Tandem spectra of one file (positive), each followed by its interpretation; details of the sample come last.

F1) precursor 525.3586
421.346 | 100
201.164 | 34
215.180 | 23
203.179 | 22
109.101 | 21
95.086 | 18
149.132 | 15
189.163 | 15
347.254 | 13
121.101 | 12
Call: Best ion formula, uncertain: C33H49O5+. (p = 0.52). Elutes at 346 s.
Peak formulas, by exact mass: 421.346 = C30H45O+ | 215.180 = C16H23+ | 203.179 = C15H23+ | 201.164 = C15H21+ | 189.163 = C14H21+ | 149.132 = C11H17+ | 121.101 = C9H13+ | 109.101 = C8H13+ | 95.086 = C7H11+

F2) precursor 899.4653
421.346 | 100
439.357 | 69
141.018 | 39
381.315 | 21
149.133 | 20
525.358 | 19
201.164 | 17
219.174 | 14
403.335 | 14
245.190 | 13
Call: Likely formula C45H70O18 ([M+H]+, ion C45H71O18+). (p = 0.83). Elutes at 346 s.
Peak formulas, by exact mass: 525.358 = C33H49O5+ | 439.357 = C30H47O2+ | 421.346 = C30H45O+ | 403.335 = C30H43+ | 381.315 = C27H41O+ | 245.190 = C17H25O+ | 219.174 = C15H23O+ | 201.164 = C15H21+ | 149.133 = C11H17+ | 141.018 = C6H5O4+

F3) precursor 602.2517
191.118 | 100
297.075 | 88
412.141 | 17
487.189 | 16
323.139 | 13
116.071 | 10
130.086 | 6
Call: Best ion formula, uncertain: C33H36N3O8+. (p = 0.61). Elutes at 300 s.
Peak formulas, by exact mass: 487.189 = C31H25N3O3+• | 412.141 = C22H22NO7+ | 323.139 = C19H19N2O3+ | 297.075 = C17H13O5+ | 191.118 = C11H15N2O+ | 130.086 = C6H12NO2+ | 116.071 = C5H10NO2+

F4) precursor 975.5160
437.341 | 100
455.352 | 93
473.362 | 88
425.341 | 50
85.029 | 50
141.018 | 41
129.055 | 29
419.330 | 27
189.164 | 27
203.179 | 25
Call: Tentatively CC1OC(OC2C(OC3C(OC4CCC5(C)C(CCC6(C)C5CC=C5C7CC(C)(CO)C(O)C(O)C7(C)CCC56C)C4(C)CO)OC(C(=O)O)C(O)C3O)OC(CO)C(O)C2O)C(O)C(O)C1O or a related isomer (C48H78O20, [M+H]+). Likely class: Prenol lipids. (p = 0.52). Elutes at 324 s.
Peak formulas, by exact mass: 473.362 = C30H49O4+ | 455.352 = C30H47O3+ | 437.341 = C30H45O2+ | 425.341 = C29H45O2+ | 419.330 = C30H43O+ | 203.179 = C15H23+ | 189.164 = C14H21+ | 141.018 = C6H5O4+ | 129.055 = C6H9O3+ | 85.029 = C4H5O2+

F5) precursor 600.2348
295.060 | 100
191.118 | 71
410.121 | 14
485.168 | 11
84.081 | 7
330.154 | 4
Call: Best ion formula, uncertain: C33H34N3O8+. Another ion of the same compound would help confirm this. (p = 0.61). Elutes at 308 s.
Peak formulas, by exact mass: 330.154 = C15H24NO7+ | 295.060 = C17H11O5+ | 191.118 = C11H15N2O+ | 84.081 = C5H10N+

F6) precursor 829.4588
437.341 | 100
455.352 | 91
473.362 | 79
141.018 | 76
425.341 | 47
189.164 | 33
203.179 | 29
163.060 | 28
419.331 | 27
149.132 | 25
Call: Tentatively CC1(CO)CC2C3=CCC4C5(C)CCC(OC6OC(C(=O)O)C(O)C(O)C6OC6OC(CO)C(O)C(O)C6O)C(C)(CO)C5CCC4(C)C3(C)CCC2(C)C(O)C1O or a related isomer (C42H68O16, [M+H]+). (p = 0.51). Elutes at 329 s.
Peak formulas, by exact mass: 473.362 = C30H49O4+ | 455.352 = C30H47O3+ | 437.341 = C30H45O2+ | 425.341 = C29H45O2+ | 419.331 = C30H43O+ | 203.179 = C15H23+ | 189.164 = C14H21+ | 163.060 = C6H11O5+ | 149.132 = C11H17+ | 141.018 = C6H5O4+

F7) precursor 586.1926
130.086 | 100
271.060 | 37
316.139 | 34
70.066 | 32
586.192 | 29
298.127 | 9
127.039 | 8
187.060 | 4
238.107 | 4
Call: Ranked ion formulas (unconfirmed): C29H32NO12+ (score 0.74, explains 97%). Under C29H32NO12+: fragment formulas: 316.139 C14H22NO7+, 298.127 C14H20NO6+, 271.060 C15H11O5+, 238.107 C12H16NO4+, 187.060 C8H11O5+, 130.086 C6H12NO2+, 127.039 C6H7O3+, 70.066 C4H8N+. Elutes at 309 s.

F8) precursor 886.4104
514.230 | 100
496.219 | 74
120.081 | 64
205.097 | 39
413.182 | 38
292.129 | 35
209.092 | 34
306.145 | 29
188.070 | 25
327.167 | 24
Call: Best ion formula, uncertain: C44H56N9O11+. (p = 0.72). Elutes at 329 s.
Peak formulas, by exact mass: 306.145 = C15H20N3O4+ | 292.129 = C14H18N3O4+ | 209.092 = C10H13N2O3+ | 205.097 = C11H13N2O2+ | 188.070 = C11H10NO2+ | 120.081 = C8H10N+

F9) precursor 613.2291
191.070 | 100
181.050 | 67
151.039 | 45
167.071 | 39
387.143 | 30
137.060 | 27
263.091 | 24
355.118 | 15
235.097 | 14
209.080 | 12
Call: Likely formula C32H36O12 ([M+H]+, ion C32H37O12+). Likely class: Furanoid lignans. (p = 0.87). Elutes at 319 s.
Peak formulas, by exact mass: 387.143 = C21H23O7+ | 355.118 = C20H19O6+ | 263.091 = C14H15O5+ | 235.097 = C13H15O4+ | 209.080 = C11H13O4+ | 191.070 = C11H11O3+ | 181.050 = C9H9O4+ | 167.071 = C9H11O3+ | 151.039 = C8H7O3+ | 137.060 = C8H9O2+

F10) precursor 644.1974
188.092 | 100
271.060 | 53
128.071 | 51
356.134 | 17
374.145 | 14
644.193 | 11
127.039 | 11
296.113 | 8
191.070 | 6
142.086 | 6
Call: Ranked ion formulas (unconfirmed): C31H34NO14+ (score 0.68, explains 95%). Under C31H34NO14+: fragment formulas: 374.145 C16H24NO9+, 356.134 C16H22NO8+, 296.113 C14H18NO6+, 271.060 C15H11O5+, 191.070 C11H11O3+, 188.092 C8H14NO4+, 127.039 C6H7O3+. Elutes at 320 s.

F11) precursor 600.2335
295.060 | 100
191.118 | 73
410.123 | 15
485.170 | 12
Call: Best ion formula, uncertain: C33H34N3O8+. Another ion of the same compound would help confirm this. (p = 0.69). Elutes at 306 s.
Peak formulas, by exact mass: 485.170 = C28H25N2O6+ | 410.123 = C22H20NO7+ | 295.060 = C17H11O5+ | 191.118 = C11H15N2O+

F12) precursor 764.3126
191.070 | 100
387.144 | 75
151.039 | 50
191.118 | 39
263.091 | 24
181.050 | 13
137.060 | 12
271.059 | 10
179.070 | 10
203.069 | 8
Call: Tentatively COc1cc(C2OC(c3cc(OC)c(OC(CO)C(O)c4ccc(OC5OC(CO)C(O)C(O)C5O)c(OC)c4)c(OC)c3)C3COCC23)ccc1O or a related isomer (C37H46O16, [M+NH4]+). Likely class: Lignan glycosides. (p = 0.52). Elutes at 309 s.
Peak formulas, by exact mass: 387.144 = C21H23O7+ | 271.059 = C15H11O5+ | 263.091 = C14H15O5+ | 191.070 = C11H11O3+ | 181.050 = C9H9O4+ | 179.070 = C10H11O3+ | 151.039 = C8H7O3+ | 137.060 = C8H9O2+

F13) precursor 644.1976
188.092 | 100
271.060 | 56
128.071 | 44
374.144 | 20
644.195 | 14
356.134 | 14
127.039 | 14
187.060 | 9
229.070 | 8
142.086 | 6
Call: Ranked ion formulas (unconfirmed): C31H34NO14+ (score 0.69, explains 100%). Under C31H34NO14+: fragment formulas: 374.144 C16H24NO9+, 356.134 C16H22NO8+, 271.060 C15H11O5+, 229.070 C10H13O6+, 188.092 C8H14NO4+, 187.060 C8H11O5+, 127.039 C6H7O3+. Elutes at 317 s.

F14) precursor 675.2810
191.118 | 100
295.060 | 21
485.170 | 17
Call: Best ion formula, uncertain: C37H40N4NaO7+. Another ion of the same compound would help confirm this. (p = 0.54). Elutes at 305 s.
Peak formulas, by exact mass: 191.118 = C11H15N2O+

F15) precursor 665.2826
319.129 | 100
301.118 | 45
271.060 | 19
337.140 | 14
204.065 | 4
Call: Best ion formula, uncertain: C33H45O14+. Another ion of the same compound would help confirm this. Some main peaks are unassigned, so the spectrum may be mixed. Elutes at 310 s.

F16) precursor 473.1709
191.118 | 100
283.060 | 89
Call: Likely formula C27H24N2O6 ([M+H]+, ion C27H25N2O6+). (p = 0.72). Elutes at 300 s.
Ranked candidates for C27H24N2O6 [M+H]+: O=c1cc(-c2ccc(O)cc2)oc2c(CN3CC4CC(C3)c3cccc(=O)n3C4)c(O)cc(O)c12 (in silico) (0.17) | something else (0.83)
Peak formulas, by exact mass: 283.060 = C16H11O5+ | 191.118 = C11H15N2O+

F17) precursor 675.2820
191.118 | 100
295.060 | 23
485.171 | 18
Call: Best ion formula, uncertain: C37H40N4NaO7+. Another ion of the same compound would help confirm this. (p = 0.57). Elutes at 304 s.
Peak formulas, by exact mass: 191.118 = C11H15N2O+

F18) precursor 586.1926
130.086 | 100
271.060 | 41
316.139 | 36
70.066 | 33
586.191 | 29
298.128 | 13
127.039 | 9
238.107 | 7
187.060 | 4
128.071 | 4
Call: Ranked ion formulas (unconfirmed): C29H32NO12+ (score 0.72, explains 100%). Under C29H32NO12+: main product ions: 316.139 C14H22NO7+, 298.128 C14H20NO6+, 271.060 C15H11O5+, 238.107 C12H16NO4+, 187.060 C8H11O5+, 130.086 C6H12NO2+, 128.071 C6H10NO2+, 127.039 C6H7O3+, 70.066 C4H8N+. Elutes at 311 s.

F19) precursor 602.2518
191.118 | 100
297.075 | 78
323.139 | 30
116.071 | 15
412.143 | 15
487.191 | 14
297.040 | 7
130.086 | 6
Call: Best ion formula, uncertain: C33H36N3O8+. (p = 0.61). Elutes at 301 s.
Peak formulas, by exact mass: 487.191 = C31H25N3O3+• | 412.143 = C25H20N2O4+• | 323.139 = C19H19N2O3+ | 297.075 = C17H13O5+ | 297.040 = C16H9O6+ | 191.118 = C11H15N2O+ | 130.086 = C6H12NO2+ | 116.071 = C5H10NO2+

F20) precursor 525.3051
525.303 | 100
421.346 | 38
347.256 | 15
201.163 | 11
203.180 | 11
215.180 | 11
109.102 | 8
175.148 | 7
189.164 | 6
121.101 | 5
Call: Best ion formula, uncertain: C26H46NaO9+. This scan alone may not settle the call. (p = 0.70). Elutes at 345 s.
Peak formulas, by exact mass: 525.303 = C26H46NaO9+ precursor | 347.256 = C20H36NaO3+ | 215.180 = C16H23+ | 203.180 = C15H23+ | 189.164 = C14H21+ | 175.148 = C13H19+ | 121.101 = C9H13+ | 109.102 = C8H13+

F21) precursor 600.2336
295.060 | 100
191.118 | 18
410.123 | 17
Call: Best ion formula, uncertain: C33H34N3O8+. Another ion of the same compound would help confirm this. (p = 0.67). Elutes at 305 s.
Peak formulas, by exact mass: 410.123 = C22H20NO7+ | 295.060 = C17H11O5+ | 191.118 = C11H15N2O+

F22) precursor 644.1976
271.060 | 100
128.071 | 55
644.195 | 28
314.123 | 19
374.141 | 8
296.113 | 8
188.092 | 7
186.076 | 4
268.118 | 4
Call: Ranked ion formulas (unconfirmed): C31H34NO14+ (score 0.83, explains 97%). Under C31H34NO14+: fragment formulas: 374.141 C23H20NO4+, 314.123 C14H20NO7+, 296.113 C14H18NO6+, 271.060 C15H11O5+, 268.118 C13H18NO5+, 188.092 C8H14NO4+, 186.076 C8H12NO4+, 128.071 C6H10NO2+. Elutes at 303 s.

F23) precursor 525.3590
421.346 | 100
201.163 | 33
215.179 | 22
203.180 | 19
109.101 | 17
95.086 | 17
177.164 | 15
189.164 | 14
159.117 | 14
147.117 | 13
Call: Best ion formula, uncertain: C33H49O5+. (p = 0.52). Elutes at 345 s.
Peak formulas, by exact mass: 421.346 = C30H45O+ | 215.179 = C16H23+ | 203.180 = C15H23+ | 201.163 = C15H21+ | 189.164 = C14H21+ | 177.164 = C13H21+ | 159.117 = C12H15+ | 147.117 = C11H15+ | 109.101 = C8H13+ | 95.086 = C7H11+

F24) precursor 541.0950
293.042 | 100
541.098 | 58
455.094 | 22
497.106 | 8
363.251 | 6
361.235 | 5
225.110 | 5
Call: Likely O=C(O)CC(=O)OCC1OC(Oc2cc(O)c3c(=O)cc(-c4ccc(O)cc4)oc3c2)C(O)C(O)C1O or a close isomer (C24H22O13, [M+Na]+). (p = 0.82). Elutes at 306 s.
Ranked candidates for C24H22O13 [M+Na]+: O=C(O)CC(=O)OCC1OC(Oc2cc(O)c3c(=O)cc(-c4ccc(O)cc4)oc3c2)C(O)C(O)C1O (0.16) | Malonylgenistin, O=C(O)CC(=O)OCC1OC(Oc2cc(O)c3c(=O)c(-c4ccc(O)cc4)coc3c2)C(O)C(O)C1O (0.06) | something else (0.78)
Peak formulas, by exact mass: 541.098 = C24H22NaO13+ precursor | 497.106 = C23H22NaO11+ | 455.094 = C21H20NaO10+ | 293.042 = C15H10NaO5+

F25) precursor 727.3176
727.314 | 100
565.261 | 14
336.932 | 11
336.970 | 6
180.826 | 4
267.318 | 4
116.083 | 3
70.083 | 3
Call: Ranked ion formulas (unconfirmed): C36H55O11S2+ (score 0.30, explains 66%). Elutes at 343 s.

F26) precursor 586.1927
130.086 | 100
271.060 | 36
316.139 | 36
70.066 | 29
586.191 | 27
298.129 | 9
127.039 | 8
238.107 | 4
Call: Ranked ion formulas (unconfirmed): C29H32NO12+ (score 0.65, explains 100%). Under C29H32NO12+: main product ions: 316.139 C14H22NO7+, 298.129 C14H20NO6+, 271.060 C15H11O5+, 238.107 C12H16NO4+, 130.086 C6H12NO2+, 127.039 C6H7O3+, 70.066 C4H8N+. Elutes at 310 s.

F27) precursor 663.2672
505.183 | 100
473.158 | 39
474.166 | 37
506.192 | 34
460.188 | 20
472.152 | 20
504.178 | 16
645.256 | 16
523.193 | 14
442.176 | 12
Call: Best ion formula, uncertain: C34H39N4O10+. (p = 0.50). Elutes at 317 s.
Peak formulas, by exact mass: 645.256 = C34H37N4O9+ | 523.193 = C27H29N3O8+• | 506.192 = C27H28N3O7+ | 505.183 = C24H29N2O10+ | 504.178 = C27H26N3O7+ | 474.166 = C26H24N3O6+ | 472.152 = C26H22N3O6+ | 460.188 = C26H26N3O5+ | 442.176 = C26H24N3O4+

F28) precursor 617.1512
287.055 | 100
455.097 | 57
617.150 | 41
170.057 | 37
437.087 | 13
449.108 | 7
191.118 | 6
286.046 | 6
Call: Losses from the precursor: C6H10O5 to 455.097, C6H12O6 to 437.087. Elutes at 332 s.

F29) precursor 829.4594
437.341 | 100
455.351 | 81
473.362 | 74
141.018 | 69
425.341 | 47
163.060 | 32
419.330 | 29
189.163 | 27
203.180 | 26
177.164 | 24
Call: Tentatively CC1(CO)CC2C3=CCC4C5(C)CCC(OC6OC(C(=O)O)C(O)C(O)C6OC6OC(CO)C(O)C(O)C6O)C(C)(CO)C5CCC4(C)C3(C)CCC2(C)C(O)C1O or a related isomer (C42H68O16, [M+H]+). (p = 0.51). Elutes at 328 s.
Peak formulas, by exact mass: 473.362 = C30H49O4+ | 455.351 = C30H47O3+ | 437.341 = C30H45O2+ | 425.341 = C29H45O2+ | 419.330 = C30H43O+ | 203.180 = C15H23+ | 189.163 = C14H21+ | 177.164 = C13H21+ | 163.060 = C6H11O5+ | 141.018 = C6H5O4+

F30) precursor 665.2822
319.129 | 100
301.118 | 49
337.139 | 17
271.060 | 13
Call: Best ion formula, uncertain: C33H45O14+. Another ion of the same compound would help confirm this. Some main peaks are unassigned, so the spectrum may be mixed. Elutes at 309 s.

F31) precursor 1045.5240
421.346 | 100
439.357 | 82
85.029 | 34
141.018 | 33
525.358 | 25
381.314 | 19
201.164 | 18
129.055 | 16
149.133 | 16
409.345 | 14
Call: Likely formula C51H80O22 ([M+H]+, ion C51H81O22+). (p = 0.83). Elutes at 337 s.
Peak formulas, by exact mass: 439.357 = C30H47O2+ | 421.346 = C30H45O+ | 409.345 = C29H45O+ | 381.314 = C27H41O+ | 201.164 = C15H21+ | 149.133 = C11H17+ | 141.018 = C6H5O4+ | 129.055 = C6H9O3+ | 85.029 = C4H5O2+

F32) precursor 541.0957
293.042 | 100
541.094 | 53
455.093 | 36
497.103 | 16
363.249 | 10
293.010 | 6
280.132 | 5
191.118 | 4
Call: Likely O=C(O)CC(=O)OCC1OC(Oc2cc(O)c3c(=O)cc(-c4ccc(O)cc4)oc3c2)C(O)C(O)C1O or a close isomer (C24H22O13, [M+Na]+). (p = 0.82). Elutes at 311 s.
Ranked candidates for C24H22O13 [M+Na]+: O=C(O)CC(=O)OCC1OC(Oc2cc(O)c3c(=O)cc(-c4ccc(O)cc4)oc3c2)C(O)C(O)C1O (0.16) | Malonylgenistin, O=C(O)CC(=O)OCC1OC(Oc2cc(O)c3c(=O)c(-c4ccc(O)cc4)coc3c2)C(O)C(O)C1O (0.06) | something else (0.78)
Peak formulas, by exact mass: 541.094 = C24H22NaO13+ precursor | 497.103 = C23H22NaO11+ | 455.093 = C21H20NaO10+ | 293.042 = C15H10NaO5+

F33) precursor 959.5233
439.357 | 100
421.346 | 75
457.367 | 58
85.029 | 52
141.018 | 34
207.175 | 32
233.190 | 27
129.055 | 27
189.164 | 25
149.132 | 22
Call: Tentatively soyasaponin A3, CC1OC(OC2C(OC3C(OC4CCC5(C)C(CCC6(C)C5CC=C5C7CC(C)(C)C(O)C(O)C7(C)CCC56C)C4(C)CO)OC(C(=O)O)C(O)C3O)OC(CO)C(O)C2O)C(O)C(O)C1O or a related isomer (C48H78O19, [M+H]+). (p = 0.53). Elutes at 339 s.
Ranked candidates for C48H78O19 [M+H]+: CC1OC(OC2C(OC3C(OC4CCC5(C)C(CCC6(C)C5CC=C5C7CC(C)(CO)CC(O)C7(C)CCC56C)C4(C)CO)OC(C(=O)O)C(O)C3O)OC(CO)C(O)C2O)C(O)C(O)C1O (0.20) | soyasaponin A3, CC1OC(OC2C(OC3C(OC4CCC5(C)C(CCC6(C)C5CC=C5C7CC(C)(C)C(O)C(O)C7(C)CCC56C)C4(C)CO)OC(C(=O)O)C(O)C3O)OC(CO)C(O)C2O)C(O)C(O)C1O (0.10) | something else (0.70)
Peak formulas, by exact mass: 457.367 = C30H49O3+ | 439.357 = C30H47O2+ | 421.346 = C30H45O+ | 233.190 = C16H25O+ | 207.175 = C14H23O+ | 189.164 = C14H21+ | 149.132 = C11H17+ | 141.018 = C6H5O4+ | 129.055 = C6H9O3+ | 85.029 = C4H5O2+

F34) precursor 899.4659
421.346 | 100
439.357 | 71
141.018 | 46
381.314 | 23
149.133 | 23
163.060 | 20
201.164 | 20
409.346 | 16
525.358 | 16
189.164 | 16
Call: Likely formula C45H70O18 ([M+H]+, ion C45H71O18+). (p = 0.83). Elutes at 346 s.
Peak formulas, by exact mass: 525.358 = C33H49O5+ | 439.357 = C30H47O2+ | 421.346 = C30H45O+ | 409.346 = C29H45O+ | 381.314 = C27H41O+ | 201.164 = C15H21+ | 189.164 = C14H21+ | 163.060 = C6H11O5+ | 149.133 = C11H17+ | 141.018 = C6H5O4+

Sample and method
Source: Genista tinctoria
MS platform: Orbitrap Fusion
Study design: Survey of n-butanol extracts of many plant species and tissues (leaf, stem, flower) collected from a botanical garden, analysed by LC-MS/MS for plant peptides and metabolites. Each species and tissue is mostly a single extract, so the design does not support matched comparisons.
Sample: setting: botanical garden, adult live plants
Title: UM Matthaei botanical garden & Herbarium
